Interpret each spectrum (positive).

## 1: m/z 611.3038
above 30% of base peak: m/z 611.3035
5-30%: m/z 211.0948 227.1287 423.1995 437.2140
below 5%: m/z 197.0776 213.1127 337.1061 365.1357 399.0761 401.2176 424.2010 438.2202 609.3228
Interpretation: Tentative composition C29H48NaO12+. Retention time: 5.6 min.
Peak formulas, by exact mass: 611.3035 C29H48NaO12+ (precursor); 227.1287 C12H19O4+; 213.1127 C11H17O4+; 197.0776 C8H14NaO4+

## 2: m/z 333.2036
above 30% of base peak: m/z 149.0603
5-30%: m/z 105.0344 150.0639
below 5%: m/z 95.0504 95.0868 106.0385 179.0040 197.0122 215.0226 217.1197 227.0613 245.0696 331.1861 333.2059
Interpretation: Tentative composition C20H29O4+. This scan alone may not settle the call. Estimated probability 0.81. Retention time: 5.6 min.
Peak formulas, by exact mass: 333.2059 C20H29O4+ (precursor); 149.0603 C9H9O2+; 105.0344 C7H5O+

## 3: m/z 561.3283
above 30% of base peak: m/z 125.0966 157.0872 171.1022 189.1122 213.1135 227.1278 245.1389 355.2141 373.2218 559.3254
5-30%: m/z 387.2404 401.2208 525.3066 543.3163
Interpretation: Tentative composition C28H49O11+. Retention time: 5.5 min.
Peak formulas, by exact mass: 543.3163 C28H47O10+ (loss of H2O); 525.3066 C28H45O9+ (loss of 2 H2O); 401.2208 C20H33O8+; 387.2404 C20H35O7+; 373.2218 C19H33O7+; 355.2141 C19H31O6+; 245.1389 C12H21O5+; 227.1278 C12H19O4+; 213.1135 C11H17O4+; 189.1122 C9H17O4+; 171.1022 C9H15O3+; 157.0872 C8H13O3+; 125.0966 C8H13O+

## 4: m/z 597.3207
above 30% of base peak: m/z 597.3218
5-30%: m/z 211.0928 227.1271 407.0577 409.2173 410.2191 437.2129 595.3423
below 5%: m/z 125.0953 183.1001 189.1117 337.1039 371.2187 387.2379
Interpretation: Tentative composition C29H50NaO11+. Retention time: 5.7 min.
Peak formulas, by exact mass: 597.3218 C29H50NaO11+ (precursor); 437.2129 C21H34NaO8+; 409.2173 C20H34NaO7+; 371.2187 C21H32NaO4+; 211.0928 C9H16NaO4+; 189.1117 C9H17O4+

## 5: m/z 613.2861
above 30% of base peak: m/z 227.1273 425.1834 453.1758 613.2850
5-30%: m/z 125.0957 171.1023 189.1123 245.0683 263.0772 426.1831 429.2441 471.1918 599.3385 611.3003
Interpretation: Candidate ion formulas, none certain: C30H45O13+ (85% of fragment height). Retention time: 5.7 min.

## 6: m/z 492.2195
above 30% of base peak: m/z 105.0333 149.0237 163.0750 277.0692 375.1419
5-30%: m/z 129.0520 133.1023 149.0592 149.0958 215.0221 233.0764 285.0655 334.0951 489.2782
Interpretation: Tentative composition C25H34NO9+. Another ion of the same compound would help confirm this. Estimated probability 0.61. Retention time: 5.8 min.
Peak formulas, by exact mass: 375.1419 C20H23O7+; 334.0951 C16H16NO7+; 277.0692 C14H13O6+; 163.0750 C10H11O2+; 149.0958 C10H13O+; 149.0592 C9H9O2+; 149.0237 C8H5O3+; 133.1023 C10H13+; 105.0333 C7H5O+

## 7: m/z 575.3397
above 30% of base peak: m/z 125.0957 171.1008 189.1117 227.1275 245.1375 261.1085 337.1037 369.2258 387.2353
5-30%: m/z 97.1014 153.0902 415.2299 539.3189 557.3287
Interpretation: Tentative composition C29H51O11+. Retention time: 5.7 min.
Peak formulas, by exact mass: 557.3287 C29H49O10+ (loss of H2O); 539.3189 C29H47O9+ (loss of 2 H2O); 415.2299 C21H35O8+; 387.2353 C20H35O7+; 369.2258 C20H33O6+; 245.1375 C12H21O5+; 227.1275 C12H19O4+; 189.1117 C9H17O4+; 171.1008 C9H15O3+; 153.0902 C9H13O2+; 125.0957 C8H13O+; 97.1014 C7H13+

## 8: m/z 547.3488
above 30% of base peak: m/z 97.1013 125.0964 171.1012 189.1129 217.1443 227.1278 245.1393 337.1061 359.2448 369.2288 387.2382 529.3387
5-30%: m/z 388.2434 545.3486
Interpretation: Likely formula C28H50O10 ([M+H]+, ion C28H51O10+). This scan alone may not settle the call. Estimated probability 0.76. Retention time: 5.6 min.
Peak formulas, by exact mass: 529.3387 C28H49O9+ (loss of H2O); 387.2382 C20H35O7+; 369.2288 C20H33O6+; 359.2448 C19H35O6+; 245.1393 C12H21O5+; 227.1278 C12H19O4+; 217.1443 C11H21O4+; 189.1129 C9H17O4+; 171.1012 C9H15O3+; 125.0964 C8H13O+; 97.1013 C7H13+

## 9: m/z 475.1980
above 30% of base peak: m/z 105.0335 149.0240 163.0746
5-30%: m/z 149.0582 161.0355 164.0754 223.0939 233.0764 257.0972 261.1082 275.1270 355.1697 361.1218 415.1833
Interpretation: Likely formula C25H30O9 ([M+H]+, ion C25H31O9+). Likely class: Benzene and substituted derivatives. Another ion of the same compound would help confirm this. Estimated probability 0.83. Retention time: 5.7 min.
Peak formulas, by exact mass: 275.1270 C16H19O4+; 257.0972 C19H13O+; 163.0746 C10H11O2+; 149.0582 C9H9O2+; 149.0240 C8H5O3+; 105.0335 C7H5O+

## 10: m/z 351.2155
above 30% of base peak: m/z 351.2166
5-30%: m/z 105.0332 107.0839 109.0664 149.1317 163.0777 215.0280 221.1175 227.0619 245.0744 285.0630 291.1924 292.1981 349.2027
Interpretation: Ion formula C20H31O5+; adduct and structure open. This scan alone may not settle the call. Retention time: 5.5 min.

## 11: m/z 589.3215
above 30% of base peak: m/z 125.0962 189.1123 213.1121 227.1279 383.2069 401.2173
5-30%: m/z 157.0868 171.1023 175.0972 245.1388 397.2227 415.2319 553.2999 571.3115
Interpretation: Tentative composition C29H49O12+. Retention time: 5.6 min.
Peak formulas, by exact mass: 571.3115 C29H47O11+ (loss of H2O); 553.2999 C29H45O10+ (loss of 2 H2O); 415.2319 C21H35O8+; 401.2173 C20H33O8+; 397.2227 C21H33O7+; 383.2069 C20H31O7+; 245.1388 C12H21O5+; 227.1279 C12H19O4+; 213.1121 C11H17O4+; 189.1123 C9H17O4+; 175.0972 C8H15O4+; 171.1023 C9H15O3+; 157.0868 C8H13O3+; 125.0962 C8H13O+

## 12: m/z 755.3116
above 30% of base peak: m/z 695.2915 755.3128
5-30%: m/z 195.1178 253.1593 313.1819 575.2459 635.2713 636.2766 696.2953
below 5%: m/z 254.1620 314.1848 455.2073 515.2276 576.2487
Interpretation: Tentative composition C34H52NaO17+. Estimated probability 0.67. Retention time: 5.5 min.
Peak formulas, by exact mass: 755.3128 C34H52NaO17+ (precursor); 575.2459 C28H40NaO11+; 313.1819 C20H25O3+; 195.1178 C15H15+

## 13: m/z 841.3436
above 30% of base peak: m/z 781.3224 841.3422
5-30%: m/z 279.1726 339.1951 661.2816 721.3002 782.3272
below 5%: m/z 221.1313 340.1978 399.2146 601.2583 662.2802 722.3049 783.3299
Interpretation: Precursor loses C2H4O2 to 781.3224, C6H12O6 to 661.2816. Retention time: 5.7 min.

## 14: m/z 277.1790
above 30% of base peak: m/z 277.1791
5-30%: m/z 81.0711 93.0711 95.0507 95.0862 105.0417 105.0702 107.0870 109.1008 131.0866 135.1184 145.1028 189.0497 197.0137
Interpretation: Tentative composition C17H25O3+. Estimated probability 0.57. Retention time: 5.5 min.
Peak formulas, by exact mass: 277.1791 C17H25O3+ (precursor); 145.1028 C11H13+; 135.1184 C10H15+; 131.0866 C10H11+; 109.1008 C8H13+; 107.0870 C8H11+; 105.0702 C8H9+; 95.0862 C7H11+; 95.0507 C6H7O+; 93.0711 C7H9+; 81.0711 C6H9+

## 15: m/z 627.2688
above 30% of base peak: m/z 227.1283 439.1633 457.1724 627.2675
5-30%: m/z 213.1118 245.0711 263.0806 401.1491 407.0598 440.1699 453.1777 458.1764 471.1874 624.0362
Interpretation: Tentative composition C36H39N2O8+. Another ion of the same compound would help confirm this. Estimated probability 0.69. Retention time: 5.6 min.
Peak formulas, by exact mass: 627.2675 C36H39N2O8+ (precursor); 471.1874 C28H27N2O5+; 457.1724 C27H25N2O5+; 453.1777 C28H25N2O4+; 440.1699 C24H26NO7+; 401.1491 C24H21N2O4+; 263.0806 C16H11N2O2+; 245.0711 C16H9N2O+; 227.1283 C12H19O4+; 213.1118 C11H17O4+

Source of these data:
Organism: Homo sapiens
Instrument: maXis
Study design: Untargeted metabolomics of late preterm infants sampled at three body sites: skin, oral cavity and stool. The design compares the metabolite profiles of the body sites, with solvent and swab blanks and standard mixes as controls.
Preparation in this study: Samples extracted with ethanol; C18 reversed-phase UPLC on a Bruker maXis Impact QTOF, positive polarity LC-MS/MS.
Material: oral cavity swab
Method: C18 RP-UPLC maXis Impact positive mode
Clinical group: healthy late preterm infant
Accession: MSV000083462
